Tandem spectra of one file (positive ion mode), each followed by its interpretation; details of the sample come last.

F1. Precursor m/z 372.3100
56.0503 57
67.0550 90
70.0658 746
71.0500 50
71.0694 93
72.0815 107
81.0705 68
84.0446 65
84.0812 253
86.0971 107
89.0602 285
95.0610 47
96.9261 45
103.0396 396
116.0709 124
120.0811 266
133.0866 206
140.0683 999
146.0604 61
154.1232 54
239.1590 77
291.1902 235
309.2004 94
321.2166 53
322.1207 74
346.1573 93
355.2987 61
Best ion formula, uncertain: C21H42NO4+. A better scan would help confirm this. Estimated probability 0.72. RT 3.1 min.

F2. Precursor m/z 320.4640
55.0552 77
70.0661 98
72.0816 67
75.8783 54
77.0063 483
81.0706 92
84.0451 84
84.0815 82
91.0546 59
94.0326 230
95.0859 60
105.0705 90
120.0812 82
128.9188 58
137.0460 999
Small ions: 105.0705 C8H9+, 81.0706 C6H9+, 70.0661 C4H8N+. No confident formula. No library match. RT 3.1 min.

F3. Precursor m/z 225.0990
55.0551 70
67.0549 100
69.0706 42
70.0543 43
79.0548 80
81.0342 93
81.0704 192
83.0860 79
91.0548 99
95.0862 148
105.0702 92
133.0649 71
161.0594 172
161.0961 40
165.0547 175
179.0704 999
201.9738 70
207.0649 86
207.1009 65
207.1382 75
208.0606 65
Reads as calcium adduct ion (CaC5H19N3O4+). Estimated probability 0.58. RT 3.1 min.

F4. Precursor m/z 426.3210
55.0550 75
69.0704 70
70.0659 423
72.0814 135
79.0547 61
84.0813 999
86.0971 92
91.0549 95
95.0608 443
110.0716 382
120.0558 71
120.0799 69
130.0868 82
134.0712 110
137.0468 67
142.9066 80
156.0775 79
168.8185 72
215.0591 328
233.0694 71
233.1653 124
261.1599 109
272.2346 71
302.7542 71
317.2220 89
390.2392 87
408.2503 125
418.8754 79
Small ions: 95.0608 C5H7N2+, 84.0813 C5H10N+, 70.0659 C4H8N+. No confident formula. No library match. RT 3.1 min.

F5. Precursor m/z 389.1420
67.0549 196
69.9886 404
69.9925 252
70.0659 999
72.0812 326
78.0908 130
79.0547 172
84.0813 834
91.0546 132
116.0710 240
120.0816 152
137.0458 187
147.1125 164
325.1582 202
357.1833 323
Small ions: 84.0813 C5H10N+, 72.0812 C4H10N+, 70.0659 C4H8N+. No confident formula. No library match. RT 3.2 min.

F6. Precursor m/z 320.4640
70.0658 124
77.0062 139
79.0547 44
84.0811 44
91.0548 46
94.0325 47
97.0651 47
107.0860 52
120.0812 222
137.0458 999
Small ions: 120.0812 C8H10N+, 107.0860 C8H11+, 70.0658 C4H8N+. No confident formula. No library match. RT 3.2 min.

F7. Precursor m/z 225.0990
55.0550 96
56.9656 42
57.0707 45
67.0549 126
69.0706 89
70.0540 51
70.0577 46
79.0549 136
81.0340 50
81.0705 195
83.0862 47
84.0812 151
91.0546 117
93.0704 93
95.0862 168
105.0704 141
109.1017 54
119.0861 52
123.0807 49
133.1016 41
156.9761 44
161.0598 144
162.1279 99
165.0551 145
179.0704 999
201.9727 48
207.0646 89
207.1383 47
Reads as calcium adduct ion (CaC5H19N3O4+). Estimated probability 0.58. RT 3.2 min.

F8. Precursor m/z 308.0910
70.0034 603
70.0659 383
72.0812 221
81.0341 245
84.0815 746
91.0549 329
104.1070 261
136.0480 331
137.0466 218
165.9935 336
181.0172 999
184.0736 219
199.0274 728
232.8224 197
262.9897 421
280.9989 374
Small ions: 91.0549 C7H7+, 84.0815 C5H10N+, 70.0659 C4H8N+. Formula candidates: C10H18N3O6S+ (score 0.08, explains 83%). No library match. RT 3.2 min.

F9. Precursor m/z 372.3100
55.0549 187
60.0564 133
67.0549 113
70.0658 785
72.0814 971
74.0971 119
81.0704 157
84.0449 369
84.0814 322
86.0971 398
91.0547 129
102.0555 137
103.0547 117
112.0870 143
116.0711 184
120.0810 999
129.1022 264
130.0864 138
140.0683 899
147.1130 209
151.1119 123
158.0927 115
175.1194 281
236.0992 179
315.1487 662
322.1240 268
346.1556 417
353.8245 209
Best ion formula, uncertain: C21H42NO4+. A better scan would help confirm this. Estimated probability 0.70. RT 3.2 min.

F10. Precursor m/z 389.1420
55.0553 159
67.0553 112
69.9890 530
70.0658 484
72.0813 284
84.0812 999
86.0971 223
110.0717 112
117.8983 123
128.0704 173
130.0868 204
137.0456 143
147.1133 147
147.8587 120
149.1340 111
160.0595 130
Small ions: 84.0812 C5H10N+, 72.0813 C4H10N+, 70.0658 C4H8N+. No confident formula. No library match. RT 3.2 min.

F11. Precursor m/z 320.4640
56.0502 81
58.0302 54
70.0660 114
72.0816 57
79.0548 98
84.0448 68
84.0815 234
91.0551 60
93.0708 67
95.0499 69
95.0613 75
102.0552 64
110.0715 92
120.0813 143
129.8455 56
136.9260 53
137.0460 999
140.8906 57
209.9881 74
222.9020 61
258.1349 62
Small ions: 120.0813 C8H10N+, 84.0815 C5H10N+, 70.0660 C4H8N+. No confident formula. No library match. RT 3.2 min.

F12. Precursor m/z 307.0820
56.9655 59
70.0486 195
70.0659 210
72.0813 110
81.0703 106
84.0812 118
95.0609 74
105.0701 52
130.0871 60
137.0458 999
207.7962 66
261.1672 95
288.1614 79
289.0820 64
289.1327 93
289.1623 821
Small ions: 84.0812 C5H10N+, 72.0813 C4H10N+, 70.0659 C4H8N+. No confident formula. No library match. RT 3.2 min.

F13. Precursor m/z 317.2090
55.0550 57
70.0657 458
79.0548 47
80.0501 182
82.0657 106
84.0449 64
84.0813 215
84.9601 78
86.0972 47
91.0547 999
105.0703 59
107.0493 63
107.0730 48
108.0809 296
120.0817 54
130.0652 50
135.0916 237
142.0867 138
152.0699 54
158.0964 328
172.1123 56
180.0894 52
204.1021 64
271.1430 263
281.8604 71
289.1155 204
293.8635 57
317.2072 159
Small ions: 108.0809 C7H10N+, 91.0547 C7H7+, 70.0657 C4H8N+. No confident formula. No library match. RT 3.2 min.

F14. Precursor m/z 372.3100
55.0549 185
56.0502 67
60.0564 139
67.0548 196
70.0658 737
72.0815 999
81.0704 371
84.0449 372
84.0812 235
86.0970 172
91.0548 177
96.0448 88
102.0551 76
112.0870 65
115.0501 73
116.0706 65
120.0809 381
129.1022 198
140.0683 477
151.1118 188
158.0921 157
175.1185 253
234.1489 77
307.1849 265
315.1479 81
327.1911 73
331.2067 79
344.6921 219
Best ion formula, uncertain: C21H42NO4+. A better scan would help confirm this. Estimated probability 0.70. RT 3.2 min.

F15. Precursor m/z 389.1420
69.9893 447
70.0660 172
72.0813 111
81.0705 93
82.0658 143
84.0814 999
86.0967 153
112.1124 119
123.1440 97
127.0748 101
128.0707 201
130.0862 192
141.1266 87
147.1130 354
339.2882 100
Small ions: 86.0967 C5H12N+, 84.0814 C5H10N+, 70.0660 C4H8N+. No confident formula. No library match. RT 3.2 min.

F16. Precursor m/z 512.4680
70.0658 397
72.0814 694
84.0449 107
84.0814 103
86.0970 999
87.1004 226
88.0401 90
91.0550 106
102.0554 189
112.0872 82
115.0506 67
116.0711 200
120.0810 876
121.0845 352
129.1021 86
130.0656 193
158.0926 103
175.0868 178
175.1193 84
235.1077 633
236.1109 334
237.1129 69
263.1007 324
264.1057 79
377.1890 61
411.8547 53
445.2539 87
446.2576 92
Small ions: 120.0810 C8H10N+, 86.0970 C5H12N+, 72.0814 C4H10N+. Formula candidates: C31H62NO4+ (score 0.23, explains 58%). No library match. RT 3.2 min.

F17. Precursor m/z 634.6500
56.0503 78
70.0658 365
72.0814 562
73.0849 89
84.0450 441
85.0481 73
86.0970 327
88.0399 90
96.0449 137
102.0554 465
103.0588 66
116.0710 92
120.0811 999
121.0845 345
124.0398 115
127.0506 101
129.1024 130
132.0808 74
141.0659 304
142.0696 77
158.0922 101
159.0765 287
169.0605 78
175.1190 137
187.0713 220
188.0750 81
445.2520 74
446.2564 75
Small ions: 120.0811 C8H10N+, 102.0554 C4H8NO2+, 72.0814 C4H10N+. Formula candidates: C42H84NO2+ (score 0.41, explains 58%). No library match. RT 3.2 min.

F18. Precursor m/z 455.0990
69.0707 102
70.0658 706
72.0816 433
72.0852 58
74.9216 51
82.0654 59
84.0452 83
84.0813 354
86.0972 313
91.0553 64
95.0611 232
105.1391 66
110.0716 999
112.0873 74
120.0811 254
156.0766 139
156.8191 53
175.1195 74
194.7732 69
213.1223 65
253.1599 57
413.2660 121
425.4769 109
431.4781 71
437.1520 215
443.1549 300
Small ions: 84.0813 C5H10N+, 72.0816 C4H10N+, 70.0658 C4H8N+. No confident formula. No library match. RT 3.2 min.

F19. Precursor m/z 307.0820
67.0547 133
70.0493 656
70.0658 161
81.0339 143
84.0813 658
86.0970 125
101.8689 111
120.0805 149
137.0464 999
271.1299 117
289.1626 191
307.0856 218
Small ions: 84.0813 C5H10N+, 70.0658 C4H8N+, 67.0547 C5H7+. No confident formula. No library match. RT 3.2 min.

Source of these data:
Sample origin: Papio
Acquired on: Q Exactive
Preparation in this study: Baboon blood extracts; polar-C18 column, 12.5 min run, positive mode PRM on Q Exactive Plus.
Material: blood
Method: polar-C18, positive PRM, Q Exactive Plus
Study: Massive UTEP BB Pos PRM 04192019
